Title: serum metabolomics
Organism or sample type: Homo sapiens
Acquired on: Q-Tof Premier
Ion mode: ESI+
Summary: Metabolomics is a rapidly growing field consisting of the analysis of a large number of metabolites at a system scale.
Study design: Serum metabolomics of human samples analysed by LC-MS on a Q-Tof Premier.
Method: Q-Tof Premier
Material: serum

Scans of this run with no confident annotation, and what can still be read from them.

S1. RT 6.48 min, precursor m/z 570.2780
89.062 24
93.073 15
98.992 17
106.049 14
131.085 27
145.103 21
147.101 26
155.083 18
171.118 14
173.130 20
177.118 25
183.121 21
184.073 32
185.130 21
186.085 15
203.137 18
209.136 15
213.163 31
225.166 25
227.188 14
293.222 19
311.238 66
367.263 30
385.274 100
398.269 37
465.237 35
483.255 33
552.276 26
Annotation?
Low-mass fragments fit 171.118 C13H15+, 106.049 C3H8NO3+. No formula scored well. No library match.

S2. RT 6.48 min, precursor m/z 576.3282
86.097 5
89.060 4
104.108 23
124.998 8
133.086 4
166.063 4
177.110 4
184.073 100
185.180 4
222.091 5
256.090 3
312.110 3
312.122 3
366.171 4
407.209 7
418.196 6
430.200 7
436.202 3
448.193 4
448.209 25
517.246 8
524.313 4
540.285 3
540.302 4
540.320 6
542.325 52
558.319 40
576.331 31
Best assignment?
Ion C28H51NO9P+, likely [M+H]+ of C28H50NO9P; structure open.
Peaks:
  86.097 C5H12N+
  104.108 C5H14NO+
  166.063 C5H13NO3P+
  184.073 C5H15NO4P+
  366.171 C15H29NO7P+
  430.200 C20H33NO7P+
  448.209 C20H35NO8P+
  558.319 C28H49NO8P+ (H2O lost)
  576.331 C28H51NO9P+ (precursor)

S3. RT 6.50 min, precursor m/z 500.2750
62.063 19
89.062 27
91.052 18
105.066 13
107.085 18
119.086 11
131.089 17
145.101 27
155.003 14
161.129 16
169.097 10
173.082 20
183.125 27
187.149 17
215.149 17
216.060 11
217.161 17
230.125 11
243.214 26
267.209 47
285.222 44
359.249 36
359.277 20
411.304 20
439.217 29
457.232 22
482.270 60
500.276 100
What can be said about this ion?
Precursor loses H2O to 482.270. Low-mass fragments fit 119.086 C9H11+. No formula scored well. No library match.

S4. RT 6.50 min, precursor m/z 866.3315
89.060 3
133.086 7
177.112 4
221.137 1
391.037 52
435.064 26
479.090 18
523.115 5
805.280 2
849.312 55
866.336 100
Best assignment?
Precursor loses NH3 to 849.312. Low-mass fragments fit 89.060 C4H9O2+. No formula scored well. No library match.

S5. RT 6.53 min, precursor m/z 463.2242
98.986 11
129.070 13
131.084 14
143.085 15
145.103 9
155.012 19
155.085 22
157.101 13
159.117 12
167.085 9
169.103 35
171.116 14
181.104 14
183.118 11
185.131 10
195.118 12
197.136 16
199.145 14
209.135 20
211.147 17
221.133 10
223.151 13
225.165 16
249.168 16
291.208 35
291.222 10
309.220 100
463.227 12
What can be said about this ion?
Low-mass fragments fit 169.103 C13H13+, 145.103 C11H13+. No formula scored well. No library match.

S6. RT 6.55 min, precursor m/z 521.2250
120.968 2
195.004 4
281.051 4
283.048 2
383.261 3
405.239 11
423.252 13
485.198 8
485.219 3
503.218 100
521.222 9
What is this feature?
Precursor loses H2O to 503.218, H3PO4 to 423.252. No formula scored well. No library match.

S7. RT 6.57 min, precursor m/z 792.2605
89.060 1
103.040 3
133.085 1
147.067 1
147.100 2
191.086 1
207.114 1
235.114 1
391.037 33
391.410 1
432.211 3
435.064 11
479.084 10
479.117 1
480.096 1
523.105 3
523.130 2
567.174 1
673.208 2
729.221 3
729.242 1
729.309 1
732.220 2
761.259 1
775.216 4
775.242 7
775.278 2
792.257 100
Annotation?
Precursor loses NH3 to 775.242. Low-mass fragments fit 103.040 C4H7O3+. No formula scored well. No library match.

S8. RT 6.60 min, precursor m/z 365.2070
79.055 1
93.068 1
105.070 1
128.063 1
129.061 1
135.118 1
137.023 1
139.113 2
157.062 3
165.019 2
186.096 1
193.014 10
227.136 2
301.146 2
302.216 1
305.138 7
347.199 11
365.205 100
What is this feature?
Precursor loses H2O to 347.199. Formula candidates: C19H29N2O5+ (score 0.83, explains 80%). The first would be C19H28N2O5 as [M+H]+. Assuming C19H29N2O5+: fragments: 347.199 C19H27N2O4+, 305.138 C17H21O5+, 301.146 C18H21O4+, 193.014 C9H5O5+, 165.019 C8H5O4+, 157.062 C6H9N2O3+, 139.113 C9H15O+, 137.023 C7H5O3+, 135.118 C10H15+, 105.070 C8H9+, 79.055 C6H7+. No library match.

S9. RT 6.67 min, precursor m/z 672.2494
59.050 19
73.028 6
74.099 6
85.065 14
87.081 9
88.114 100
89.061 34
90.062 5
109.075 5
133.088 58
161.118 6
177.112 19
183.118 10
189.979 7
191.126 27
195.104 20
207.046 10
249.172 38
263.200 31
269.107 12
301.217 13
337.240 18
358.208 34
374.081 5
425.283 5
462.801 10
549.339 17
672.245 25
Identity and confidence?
Low-mass fragments fit 89.061 C4H9O2+, 73.028 C3H5O2+, 59.050 C3H7O+. Commonly read as 89.061 (polyethylene glycol unit), though other structures fit. No formula scored well. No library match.

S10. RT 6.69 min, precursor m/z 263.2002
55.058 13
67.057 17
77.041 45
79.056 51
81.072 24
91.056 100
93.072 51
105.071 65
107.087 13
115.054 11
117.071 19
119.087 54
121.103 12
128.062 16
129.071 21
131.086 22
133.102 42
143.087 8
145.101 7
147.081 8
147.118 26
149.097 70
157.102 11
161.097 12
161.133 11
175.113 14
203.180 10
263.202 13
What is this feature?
Ion formula C17H27O2+; adduct and structure open.
Peaks:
  93.072 C7H9+
  105.071 C8H9+
  115.054 C9H7+
  117.071 C9H9+
  119.087 C9H11+
  121.103 C9H13+
  129.071 C10H9+
  131.086 C10H11+
  133.102 C10H13+
  143.087 C11H11+
  145.101 C11H13+
  147.081 C10H11O+
  147.118 C11H15+
  149.097 C10H13O+
  161.097 C11H13O+
  161.133 C12H17+
  175.113 C12H15O+ (C5H12O lost)
  203.180 C15H23+ (C2H4O2 lost)
  263.202 C17H27O2+ (precursor)

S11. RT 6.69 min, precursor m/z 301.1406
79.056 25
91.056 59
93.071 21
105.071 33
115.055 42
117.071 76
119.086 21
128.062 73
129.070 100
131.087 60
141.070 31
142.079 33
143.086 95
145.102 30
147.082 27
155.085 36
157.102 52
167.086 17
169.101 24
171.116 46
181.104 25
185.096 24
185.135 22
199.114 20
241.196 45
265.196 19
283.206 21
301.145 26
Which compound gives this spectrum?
Ion C16H22NaO4+, likely [M+Na]+ of C16H22O4; structure open.
Peaks:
  79.056 C6H7+
  91.056 C7H7+
  93.071 C7H9+
  105.071 C8H9+
  115.055 C9H7+
  117.071 C9H9+
  119.086 C9H11+
  129.070 C10H9+
  131.087 C10H11+
  141.070 C11H9+
  143.086 C11H11+
  145.102 C11H13+
  147.082 C10H11O+
  157.102 C12H13+
  167.086 C13H11+
  199.114 C14H15O+
  301.145 C16H22NaO4+ (precursor)

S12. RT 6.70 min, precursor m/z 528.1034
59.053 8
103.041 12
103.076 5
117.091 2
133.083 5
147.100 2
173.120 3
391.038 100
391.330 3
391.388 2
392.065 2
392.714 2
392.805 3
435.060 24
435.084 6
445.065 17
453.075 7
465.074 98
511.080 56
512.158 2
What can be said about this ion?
Precursor loses NH3 to 511.080. Formula candidates: C27H18N3O9+ (score 0.29, explains 81%). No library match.

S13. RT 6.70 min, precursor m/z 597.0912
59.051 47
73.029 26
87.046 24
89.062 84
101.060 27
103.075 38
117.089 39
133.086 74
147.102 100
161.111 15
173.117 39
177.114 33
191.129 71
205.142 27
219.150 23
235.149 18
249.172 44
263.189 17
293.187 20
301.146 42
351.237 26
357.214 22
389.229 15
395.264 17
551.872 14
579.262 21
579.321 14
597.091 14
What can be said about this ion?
Low-mass fragments fit 87.046 C4H7O2+, 73.029 C3H5O2+. No formula scored well. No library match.

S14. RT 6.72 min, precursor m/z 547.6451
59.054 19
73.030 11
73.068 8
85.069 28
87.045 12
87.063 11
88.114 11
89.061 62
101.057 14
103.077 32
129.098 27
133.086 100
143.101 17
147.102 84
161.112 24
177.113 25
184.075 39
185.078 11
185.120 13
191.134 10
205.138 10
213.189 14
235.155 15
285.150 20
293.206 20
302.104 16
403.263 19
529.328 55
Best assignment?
Low-mass fragments fit 89.061 C4H9O2+, 87.045 C4H7O2+, 73.030 C3H5O2+. Commonly read as 89.061 (polyethylene glycol unit), though other structures fit. No formula scored well. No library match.

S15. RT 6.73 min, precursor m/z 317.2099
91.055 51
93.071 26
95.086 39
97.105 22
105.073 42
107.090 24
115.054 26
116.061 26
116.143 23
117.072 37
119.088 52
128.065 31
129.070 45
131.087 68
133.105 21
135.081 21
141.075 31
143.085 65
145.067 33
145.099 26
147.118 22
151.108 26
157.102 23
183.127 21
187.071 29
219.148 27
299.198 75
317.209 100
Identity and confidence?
Low-mass fragments fit 157.102 C12H13+, 147.118 C11H15+, 131.087 C10H11+, 116.143 C7H18N+, 95.086 C7H11+, 93.071 C7H9+, 91.055 C7H7+. Commonly read as 91.055 (benzyl or tropylium), though other structures fit. No formula scored well. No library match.

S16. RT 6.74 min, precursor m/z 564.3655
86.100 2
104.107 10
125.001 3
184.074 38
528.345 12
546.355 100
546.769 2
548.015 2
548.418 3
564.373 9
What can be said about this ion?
Likely the lipid PC 20:1 (C28H54NO8P, [M+H]+).
Peaks:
  104.107 C5H14NO+
  184.074 C5H15NO4P+
  528.345 C28H51NO6P+ (2 H2O lost)
  546.355 C28H53NO7P+ (H2O lost)
  564.373 C28H55NO8P+ (precursor)

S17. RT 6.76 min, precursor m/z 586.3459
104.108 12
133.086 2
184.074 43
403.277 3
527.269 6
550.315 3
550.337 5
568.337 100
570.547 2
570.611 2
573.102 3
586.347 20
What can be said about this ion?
Likely the lipid PC 20:1 (C28H54NO8P, [M+Na]+). This ion alone may not settle the call.
Peaks:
  104.108 C5H14NO+
  568.337 C28H52NNaO7P+ (H2O lost)
  586.347 C28H54NNaO8P+ (precursor)

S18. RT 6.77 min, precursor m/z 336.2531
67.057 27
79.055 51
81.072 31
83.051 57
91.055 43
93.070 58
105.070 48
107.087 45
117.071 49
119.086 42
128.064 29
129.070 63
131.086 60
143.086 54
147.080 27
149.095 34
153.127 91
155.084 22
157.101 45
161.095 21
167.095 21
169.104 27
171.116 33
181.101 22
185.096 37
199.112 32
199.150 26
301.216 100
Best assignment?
Ion formula probably C20H34NO3+.
Peaks:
  79.055 C6H7+
  91.055 C7H7+
  93.070 C7H9+
  105.070 C8H9+
  107.087 C8H11+
  117.071 C9H9+
  119.086 C9H11+
  129.070 C10H9+
  131.086 C10H11+
  143.086 C11H11+
  147.080 C10H11O+
  149.095 C10H13O+
  153.127 C10H17O+
  157.101 C12H13+
  171.116 C13H15+
  181.101 C14H13+
  301.216 C20H29O2+ (H2O + NH3 lost)

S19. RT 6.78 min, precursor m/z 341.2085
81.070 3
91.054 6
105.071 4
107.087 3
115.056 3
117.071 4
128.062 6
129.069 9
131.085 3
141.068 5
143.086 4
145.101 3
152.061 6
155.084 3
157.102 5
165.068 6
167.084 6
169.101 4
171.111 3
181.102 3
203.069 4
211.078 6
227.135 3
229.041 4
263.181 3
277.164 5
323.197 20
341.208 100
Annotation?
Formula candidates: C15H34O6P+ (score 0.56, explains 87%); C20H30NaO3+ (score 0.19, explains 82%). The first would be C15H33O6P as [M+H]+. Assuming C15H34O6P+: assigned ions: 323.197 C15H32O5P+, 203.069 C5H16O6P+, 169.101 C13H13+, 167.084 C6H16O3P+, 165.068 C6H14O3P+, 157.102 C12H13+, 155.084 C5H16O3P+, 145.101 C11H13+, 143.086 C11H11+, 141.068 C4H14O3P+, 131.085 C10H11+, 129.069 C10H9+, 117.071 C9H9+, 105.071 C8H9+, 91.054 C7H7+, 81.070 C6H9+. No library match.
